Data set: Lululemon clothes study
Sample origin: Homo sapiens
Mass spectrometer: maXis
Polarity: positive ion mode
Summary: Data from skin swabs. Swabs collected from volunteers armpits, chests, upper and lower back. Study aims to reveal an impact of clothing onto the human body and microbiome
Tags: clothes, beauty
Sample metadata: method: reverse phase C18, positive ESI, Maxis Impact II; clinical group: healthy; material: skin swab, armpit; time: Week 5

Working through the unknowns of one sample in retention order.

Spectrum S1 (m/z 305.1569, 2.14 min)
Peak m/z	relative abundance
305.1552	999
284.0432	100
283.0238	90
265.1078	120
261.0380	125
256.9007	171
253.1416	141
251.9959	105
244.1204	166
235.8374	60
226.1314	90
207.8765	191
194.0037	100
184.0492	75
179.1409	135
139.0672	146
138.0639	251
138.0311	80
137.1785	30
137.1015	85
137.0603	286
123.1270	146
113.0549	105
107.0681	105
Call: Composition C12H26NaO7+; not identified further. This ion alone may not settle the call.

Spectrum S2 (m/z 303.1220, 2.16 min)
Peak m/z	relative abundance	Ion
301.0552	36
286.8997	61
285.1113	47	C17H17O4+
273.1135	97	C16H17O4+
267.9524	54
253.0813	117
242.0864	54
241.0869	47	C15H13O3+
239.0439	77
233.1141	70
233.0593	50	C16H9O2+
229.0924	72
219.0070	38
211.0670	50
209.1244	92
209.0585	54	C14H9O2+
195.0757	43
183.0750	56
182.0714	50
181.0651	77	C13H9O+
160.0678	65
159.0716	77
155.0163	74
151.0769	81	C9H11O2+
149.0548	59
149.0302	70
147.0783	50
144.9235	72
138.0638	59
137.0824	70	C5H13O4+
137.0595	999	C8H9O2+
122.0286	61
114.0612	61
111.1156	54
102.9662	72
91.0558	72	C7H7+
Call: Ion formula probably C17H19O5+.

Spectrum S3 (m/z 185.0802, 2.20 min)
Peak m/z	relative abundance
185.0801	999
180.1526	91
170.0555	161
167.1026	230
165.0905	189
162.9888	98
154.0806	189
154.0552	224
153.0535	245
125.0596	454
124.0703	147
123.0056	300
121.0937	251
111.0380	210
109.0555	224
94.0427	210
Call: Composition C9H13O4+; not identified further. A better scan would help confirm this.

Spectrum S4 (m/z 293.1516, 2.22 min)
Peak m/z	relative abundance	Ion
293.1511	196	C12H25N2O4S+ precursor
275.1857	122
273.9218	100
260.9963	137
257.0285	122
253.1354	122
181.0519	111
180.0570	127
179.0489	999	C5H11N2O3S+
179.0263	132
162.0192	143
144.0117	217	C5H6NO2S+
139.0509	95	C6H7N2O2+
133.1225	42	C7H17O2+
133.0444	148	C4H9N2OS+
Call: Tentatively S-(1-hydroxy-3-methylhexan-3-yl)-cysteinylglycine, CCCC(C)(CCO)SCC(N)C(=O)NCC(=O)O or a related isomer (C12H24N2O4S, [M+H]+). A better scan would help confirm this.
Structure candidates for C12H24N2O4S [M+H]+, most likely first: 63% S-(1-hydroxy-3-methylhexan-3-yl)-cysteinylglycine, CCCC(C)(CCO)SCC(N)C(=O)NCC(=O)O; 37% not listed

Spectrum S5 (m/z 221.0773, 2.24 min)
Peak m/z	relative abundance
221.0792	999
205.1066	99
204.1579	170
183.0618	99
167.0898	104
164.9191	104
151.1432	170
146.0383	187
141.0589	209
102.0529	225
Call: Ion formula probably C10H14NaO4+. This ion alone may not settle the call. Some main peaks are unassigned, so the spectrum may be mixed.

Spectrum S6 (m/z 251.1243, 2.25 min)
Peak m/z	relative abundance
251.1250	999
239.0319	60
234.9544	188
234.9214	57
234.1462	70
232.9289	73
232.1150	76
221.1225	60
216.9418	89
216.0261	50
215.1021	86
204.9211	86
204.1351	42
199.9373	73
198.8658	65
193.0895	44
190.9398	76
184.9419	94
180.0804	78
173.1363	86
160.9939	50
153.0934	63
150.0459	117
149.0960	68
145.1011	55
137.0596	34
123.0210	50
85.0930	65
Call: Ion formula probably C12H20NaO4+. A better scan would help confirm this.

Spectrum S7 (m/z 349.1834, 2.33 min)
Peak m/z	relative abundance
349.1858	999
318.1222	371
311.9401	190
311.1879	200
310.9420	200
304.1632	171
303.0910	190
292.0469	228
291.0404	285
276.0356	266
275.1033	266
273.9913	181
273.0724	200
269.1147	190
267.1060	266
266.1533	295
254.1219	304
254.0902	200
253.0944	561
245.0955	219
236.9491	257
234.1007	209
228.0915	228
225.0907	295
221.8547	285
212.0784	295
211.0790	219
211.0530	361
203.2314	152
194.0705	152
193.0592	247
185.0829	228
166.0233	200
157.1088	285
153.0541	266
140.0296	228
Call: Ion formula probably C14H30NaO8+. This ion alone may not settle the call. Some main peaks are unassigned, so the spectrum may be mixed.

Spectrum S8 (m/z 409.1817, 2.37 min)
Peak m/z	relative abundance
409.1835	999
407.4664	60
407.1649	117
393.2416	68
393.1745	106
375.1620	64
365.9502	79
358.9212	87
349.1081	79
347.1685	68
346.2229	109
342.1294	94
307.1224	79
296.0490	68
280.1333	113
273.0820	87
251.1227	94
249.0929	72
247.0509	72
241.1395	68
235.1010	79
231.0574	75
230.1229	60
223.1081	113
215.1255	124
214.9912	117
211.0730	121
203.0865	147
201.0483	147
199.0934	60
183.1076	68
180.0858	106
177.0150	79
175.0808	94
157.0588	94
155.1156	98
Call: Ion formula probably C19H30NaO8+. This ion alone may not settle the call.

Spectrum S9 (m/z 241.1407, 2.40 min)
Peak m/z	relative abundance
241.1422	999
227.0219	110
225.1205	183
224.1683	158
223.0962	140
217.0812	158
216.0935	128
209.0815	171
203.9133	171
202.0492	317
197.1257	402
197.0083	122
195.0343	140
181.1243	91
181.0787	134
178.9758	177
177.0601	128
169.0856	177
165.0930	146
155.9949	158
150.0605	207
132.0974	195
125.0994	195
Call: Ion formula probably C13H21O4+. A better scan would help confirm this. Some main peaks are unassigned, so the spectrum may be mixed.

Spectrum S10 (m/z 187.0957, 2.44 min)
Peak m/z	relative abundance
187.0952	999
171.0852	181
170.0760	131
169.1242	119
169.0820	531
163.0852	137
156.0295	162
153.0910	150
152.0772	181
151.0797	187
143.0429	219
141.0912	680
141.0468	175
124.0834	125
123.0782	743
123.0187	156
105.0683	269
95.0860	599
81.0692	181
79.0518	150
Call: Composition C9H15O4+; not identified further. A better scan would help confirm this.

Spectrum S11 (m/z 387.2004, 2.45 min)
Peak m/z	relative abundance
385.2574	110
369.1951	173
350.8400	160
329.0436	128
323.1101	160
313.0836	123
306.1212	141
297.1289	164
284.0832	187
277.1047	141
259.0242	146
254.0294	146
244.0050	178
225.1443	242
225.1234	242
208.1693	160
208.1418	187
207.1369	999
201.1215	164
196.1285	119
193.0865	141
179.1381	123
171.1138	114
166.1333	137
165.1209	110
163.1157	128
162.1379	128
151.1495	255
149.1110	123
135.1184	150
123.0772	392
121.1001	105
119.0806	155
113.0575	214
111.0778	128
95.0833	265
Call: Ion formula probably C19H31O8+. A better scan would help confirm this. Some main peaks are unassigned, so the spectrum may be mixed.

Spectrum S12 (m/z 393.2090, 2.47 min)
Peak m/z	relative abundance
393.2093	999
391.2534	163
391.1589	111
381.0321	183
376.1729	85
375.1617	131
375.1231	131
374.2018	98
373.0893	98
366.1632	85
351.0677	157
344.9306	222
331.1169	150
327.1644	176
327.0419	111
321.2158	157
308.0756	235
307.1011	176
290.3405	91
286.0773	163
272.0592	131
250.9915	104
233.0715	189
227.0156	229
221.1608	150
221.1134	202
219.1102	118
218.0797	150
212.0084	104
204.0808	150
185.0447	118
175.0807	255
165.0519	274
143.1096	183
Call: Ion formula probably C16H34NaO9+. This ion alone may not settle the call. Some main peaks are unassigned, so the spectrum may be mixed.

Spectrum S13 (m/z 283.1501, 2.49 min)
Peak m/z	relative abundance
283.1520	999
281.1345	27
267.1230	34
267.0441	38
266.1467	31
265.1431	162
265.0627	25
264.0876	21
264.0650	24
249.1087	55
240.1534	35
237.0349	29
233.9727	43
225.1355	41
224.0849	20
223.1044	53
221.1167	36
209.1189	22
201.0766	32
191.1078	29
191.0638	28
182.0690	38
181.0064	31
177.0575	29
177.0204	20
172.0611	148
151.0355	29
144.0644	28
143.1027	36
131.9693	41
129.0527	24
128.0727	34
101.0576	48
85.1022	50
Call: Ion formula probably C15H23O5+. A better scan would help confirm this.

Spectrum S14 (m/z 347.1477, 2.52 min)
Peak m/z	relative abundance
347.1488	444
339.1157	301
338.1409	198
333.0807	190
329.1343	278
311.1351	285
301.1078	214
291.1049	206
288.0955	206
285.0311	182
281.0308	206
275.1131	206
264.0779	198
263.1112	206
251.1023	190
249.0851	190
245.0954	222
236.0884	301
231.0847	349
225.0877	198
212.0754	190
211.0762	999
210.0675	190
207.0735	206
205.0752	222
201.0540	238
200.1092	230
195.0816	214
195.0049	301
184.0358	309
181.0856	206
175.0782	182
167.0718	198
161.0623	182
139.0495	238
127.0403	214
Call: Ion formula probably C19H23O6+. A better scan would help confirm this. Some main peaks are unassigned, so the spectrum may be mixed.

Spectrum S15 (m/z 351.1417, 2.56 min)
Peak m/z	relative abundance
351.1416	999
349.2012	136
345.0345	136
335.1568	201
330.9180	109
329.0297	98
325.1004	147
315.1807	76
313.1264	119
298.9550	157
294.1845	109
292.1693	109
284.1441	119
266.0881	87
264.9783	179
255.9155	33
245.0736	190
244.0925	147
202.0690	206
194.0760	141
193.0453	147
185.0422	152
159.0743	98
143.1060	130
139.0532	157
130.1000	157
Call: Ion formula probably C16H24NaO7+. This ion alone may not settle the call.

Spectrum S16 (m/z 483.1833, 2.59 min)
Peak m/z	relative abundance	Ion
483.1836	999	C21H32NaO11+ precursor
481.1770	41
481.1351	43
480.6833	136
480.1768	49
465.2612	49
451.1703	47
448.1846	44
439.2245	52
430.0905	40
399.0721	47
386.2161	40
382.1060	41
376.1037	49
364.1732	58
323.1498	43
319.0603	61	C10H16NaO10+
295.0876	50
285.1082	50	C15H18NaO4+
284.1574	67
283.1462	53
275.0733	44
269.1446	44
262.0751	52
251.1246	50	C12H20NaO4+
250.0776	127
249.0551	46
231.0967	43	C12H16NaO3+
197.0585	58
193.0633	46
177.0547	44	C10H9O3+
137.0502	44
133.0512	41	C5H9O4+
123.0409	53	C5H8NaO2+
115.0417	52
100.0490	46
Call: Ion C21H32NaO11+, likely [M+Na]+ of C21H32O11; structure open. This ion alone may not settle the call.
